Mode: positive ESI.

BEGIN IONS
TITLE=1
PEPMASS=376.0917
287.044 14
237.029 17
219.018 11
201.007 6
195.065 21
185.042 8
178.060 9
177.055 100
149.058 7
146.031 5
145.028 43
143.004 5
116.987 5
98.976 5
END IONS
Unknown. Eluted at 2.9 min.

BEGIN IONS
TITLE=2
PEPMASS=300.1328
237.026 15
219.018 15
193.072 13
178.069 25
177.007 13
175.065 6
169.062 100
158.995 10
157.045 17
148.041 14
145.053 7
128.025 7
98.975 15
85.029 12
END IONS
By mass alone: 85.029 C4H5O2+. Eluted at 2.8 min.

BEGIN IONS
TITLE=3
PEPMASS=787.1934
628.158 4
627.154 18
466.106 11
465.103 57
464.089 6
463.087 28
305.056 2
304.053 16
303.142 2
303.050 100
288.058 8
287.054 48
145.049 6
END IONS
Likely formula C33H38O22 ([M+H]+, ion C33H39O22+). Another ion of the same compound would help confirm this. Eluted at 2.8 min.
Fragment ions: 627.154 = C27H31O17+ loss of C6H8O5; 465.103 = C21H21O12+; 463.087 = C21H19O12+; 303.050 = C15H11O7+; 287.054 = C15H11O6+; 145.049 = C6H9O4+

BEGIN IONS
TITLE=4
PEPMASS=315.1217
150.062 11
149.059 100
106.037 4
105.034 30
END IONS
[M+H]+ of C18H18O5; probably Diethylene glycol dibenzoate, O=C(OCCOCCOC(=O)c1ccccc1)c1ccccc1 or a near isomer. Eluted at 1.8 min.
Structure candidates for C18H18O5 [M+H]+, most likely first: 42% Diethylene glycol dibenzoate, O=C(OCCOCCOC(=O)c1ccccc1)c1ccccc1; 58% other
Fragment ions: 149.059 = C9H9O2+ loss of C9H10O3; 105.034 = C7H5O+

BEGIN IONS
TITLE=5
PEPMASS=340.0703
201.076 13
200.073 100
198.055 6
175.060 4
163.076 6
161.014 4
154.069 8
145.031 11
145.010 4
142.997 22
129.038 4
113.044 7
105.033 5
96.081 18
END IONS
Formula candidates: C11H18NO9S+ (85% of fragment height). By mass alone: 142.997 C5H3O5+, 96.081 C6H10N+. Eluted at 1.1 min.

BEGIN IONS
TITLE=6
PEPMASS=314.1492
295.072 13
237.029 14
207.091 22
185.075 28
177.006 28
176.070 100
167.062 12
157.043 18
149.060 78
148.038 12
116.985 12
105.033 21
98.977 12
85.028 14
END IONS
Formula candidates: C17H20N3O3+ (54% of fragment height). By mass alone: 85.028 C4H5O2+. Eluted at 3.6 min.

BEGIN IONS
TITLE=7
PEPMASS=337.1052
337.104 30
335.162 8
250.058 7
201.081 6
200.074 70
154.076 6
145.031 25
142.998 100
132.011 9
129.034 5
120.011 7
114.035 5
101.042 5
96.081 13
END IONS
Composition C18H18NaO5+; not identified further. Another ion of the same compound would help confirm this. Eluted at 1.2 min.

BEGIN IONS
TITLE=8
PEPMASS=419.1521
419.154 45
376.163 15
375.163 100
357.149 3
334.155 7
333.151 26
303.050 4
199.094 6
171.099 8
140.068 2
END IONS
Likely formula C16H28O11 ([M+Na]+, ion C16H28NaO11+). Eluted at 3.0 min.
Fragment ions: 419.154 = C16H28NaO11+ (precursor); 375.163 = C15H28NaO9+ loss of CO2; 333.151 = C13H26NaO8+ loss of C3H2O3; 199.094 = C8H16NaO4+; 171.099 = C7H16NaO3+

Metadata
Source given for the study: food metagenome
Instrument: maXis
Study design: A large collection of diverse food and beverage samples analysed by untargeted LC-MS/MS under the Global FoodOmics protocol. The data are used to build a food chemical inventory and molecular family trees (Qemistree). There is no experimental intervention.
Material: raw green onion
Method: dilution 1x
Title: GFOP - subsets - Qemistree
Tags: food, global foodomics
Accession: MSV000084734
